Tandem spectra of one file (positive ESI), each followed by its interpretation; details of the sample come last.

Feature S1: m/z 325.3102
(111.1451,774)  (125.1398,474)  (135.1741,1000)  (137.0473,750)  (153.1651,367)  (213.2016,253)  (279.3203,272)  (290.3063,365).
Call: Ion formula C21H41O2+; adduct and structure open. This scan alone may not settle the call. Some main peaks are unassigned, so the spectrum may be mixed. tR 35.5 min.

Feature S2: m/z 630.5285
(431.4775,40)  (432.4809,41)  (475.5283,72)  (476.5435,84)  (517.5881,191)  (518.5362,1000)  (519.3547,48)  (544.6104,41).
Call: Likely inorganic or metal-containing ion. Confidence 0.65. tR 35.6 min.

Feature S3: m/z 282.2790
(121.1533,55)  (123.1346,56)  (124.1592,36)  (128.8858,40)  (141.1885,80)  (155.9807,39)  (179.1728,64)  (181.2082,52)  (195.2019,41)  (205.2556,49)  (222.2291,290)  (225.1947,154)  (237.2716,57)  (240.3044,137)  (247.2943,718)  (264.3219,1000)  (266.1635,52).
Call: Tentative composition C18H36NO+. Some main peaks are unassigned, so the spectrum may be mixed. tR 35.3 min.

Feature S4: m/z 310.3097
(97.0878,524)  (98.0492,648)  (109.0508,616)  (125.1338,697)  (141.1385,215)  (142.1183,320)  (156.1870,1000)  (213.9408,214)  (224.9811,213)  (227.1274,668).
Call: Tentative composition C20H40NO+. tR 35.2 min.

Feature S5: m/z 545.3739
(283.1455,93)[C15H24O3P+]  (415.2392,192)[C25H36O3P+]  (433.2496,630)[C25H38O4P+]  (471.3018,284)[C29H44O3P+ (loss of C4H10O)]  (489.3123,1000)[C29H46O4P+ (loss of C4H8)]  (527.3639,260)[C33H52O3P+ (loss of H2O)]  (545.3747,417)[C33H54O4P+ precursor].
Call: Tentative composition C33H54O4P+. Confidence 0.68. tR 35.0 min.

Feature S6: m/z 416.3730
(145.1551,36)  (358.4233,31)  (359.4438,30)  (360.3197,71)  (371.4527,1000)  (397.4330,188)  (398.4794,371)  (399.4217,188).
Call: Tentative composition C24H50NO4+. This scan alone may not settle the call. Some main peaks are unassigned, so the spectrum may be mixed. tR 35.2 min.

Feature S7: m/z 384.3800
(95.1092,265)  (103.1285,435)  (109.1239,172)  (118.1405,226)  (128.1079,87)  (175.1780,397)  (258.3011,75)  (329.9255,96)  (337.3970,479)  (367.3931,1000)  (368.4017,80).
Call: Tentative composition C24H50NO2+. This scan alone may not settle the call. Some main peaks are unassigned, so the spectrum may be mixed. tR 35.2 min.

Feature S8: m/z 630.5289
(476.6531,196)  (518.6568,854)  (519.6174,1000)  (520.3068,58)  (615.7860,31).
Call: Likely inorganic or metal-containing ion. This scan alone may not settle the call. Confidence 0.77. tR 35.1 min.

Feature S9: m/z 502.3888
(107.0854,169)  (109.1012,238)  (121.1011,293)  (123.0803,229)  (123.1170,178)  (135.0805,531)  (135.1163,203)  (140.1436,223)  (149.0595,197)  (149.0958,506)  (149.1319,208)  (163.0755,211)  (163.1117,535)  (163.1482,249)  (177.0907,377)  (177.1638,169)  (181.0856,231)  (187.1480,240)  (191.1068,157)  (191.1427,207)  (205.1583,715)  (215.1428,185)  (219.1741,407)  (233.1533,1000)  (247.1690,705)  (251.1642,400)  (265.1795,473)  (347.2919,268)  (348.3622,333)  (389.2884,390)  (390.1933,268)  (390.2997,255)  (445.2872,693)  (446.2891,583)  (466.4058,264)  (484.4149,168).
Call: By mass alone: 163.1482 C12H19+, 149.1319 C11H17+, 140.1436 C9H18N+, 135.1163 C10H15+, 123.1170 C9H15+, 121.1011 C9H13+, 109.1012 C8H13+, 107.0854 C8H11+. Candidate ion formulas, none certain: C31H52NO4+ 0.48. tR 35.1 min.

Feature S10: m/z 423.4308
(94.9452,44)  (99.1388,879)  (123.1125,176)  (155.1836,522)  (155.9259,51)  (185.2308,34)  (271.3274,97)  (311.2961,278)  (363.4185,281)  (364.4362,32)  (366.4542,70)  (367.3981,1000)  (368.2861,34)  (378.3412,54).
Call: Tentative composition C27H55N2O+. This scan alone may not settle the call. Some main peaks are unassigned, so the spectrum may be mixed. tR 35.2 min.

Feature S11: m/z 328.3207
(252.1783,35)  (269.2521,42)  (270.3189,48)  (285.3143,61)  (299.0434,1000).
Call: Ion formula C20H42NO2+; adduct and structure open. Some main peaks are unassigned, so the spectrum may be mixed. tR 35.4 min.

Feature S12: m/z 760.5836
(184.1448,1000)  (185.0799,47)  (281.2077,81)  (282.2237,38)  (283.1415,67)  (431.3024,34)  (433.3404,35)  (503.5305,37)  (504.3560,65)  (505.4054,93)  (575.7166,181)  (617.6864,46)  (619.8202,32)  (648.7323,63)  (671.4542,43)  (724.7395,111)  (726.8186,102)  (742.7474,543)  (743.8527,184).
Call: Ion formula C42H83NO8P+; adduct and structure open. tR 35.1 min.

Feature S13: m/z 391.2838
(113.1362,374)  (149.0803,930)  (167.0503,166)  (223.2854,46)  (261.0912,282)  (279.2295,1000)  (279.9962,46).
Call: Tentative composition C24H39O4+. This scan alone may not settle the call. tR 35.5 min.

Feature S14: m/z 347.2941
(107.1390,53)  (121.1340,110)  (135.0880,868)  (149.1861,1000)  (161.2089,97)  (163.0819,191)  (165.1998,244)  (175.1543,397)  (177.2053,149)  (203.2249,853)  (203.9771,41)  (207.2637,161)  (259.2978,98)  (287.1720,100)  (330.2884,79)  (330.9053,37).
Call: Ion formula C23H39O2+; adduct and structure open. This scan alone may not settle the call. Some main peaks are unassigned, so the spectrum may be mixed. tR 35.4 min.

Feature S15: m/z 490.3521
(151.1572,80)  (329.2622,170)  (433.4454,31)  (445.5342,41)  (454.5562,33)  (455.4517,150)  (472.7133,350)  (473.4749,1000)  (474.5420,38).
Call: Tentative composition C29H48NO5+. This scan alone may not settle the call. Some main peaks are unassigned, so the spectrum may be mixed. tR 35.3 min.

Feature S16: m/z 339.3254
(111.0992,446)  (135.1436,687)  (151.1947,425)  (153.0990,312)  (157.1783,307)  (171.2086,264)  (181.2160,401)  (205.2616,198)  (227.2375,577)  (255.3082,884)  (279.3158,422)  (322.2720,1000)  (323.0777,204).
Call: Tentative composition C22H43O2+. This scan alone may not settle the call. Some main peaks are unassigned, so the spectrum may be mixed. tR 35.3 min.

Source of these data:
Species: Homo sapiens
Instrument: LTQ Orbitrap Velos
Preparation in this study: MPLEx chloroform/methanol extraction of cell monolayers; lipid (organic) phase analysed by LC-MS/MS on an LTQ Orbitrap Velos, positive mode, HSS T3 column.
Treatment: icMERS-CoV infection
Material: primary human airway epithelial cells
Time: 24 h
Method: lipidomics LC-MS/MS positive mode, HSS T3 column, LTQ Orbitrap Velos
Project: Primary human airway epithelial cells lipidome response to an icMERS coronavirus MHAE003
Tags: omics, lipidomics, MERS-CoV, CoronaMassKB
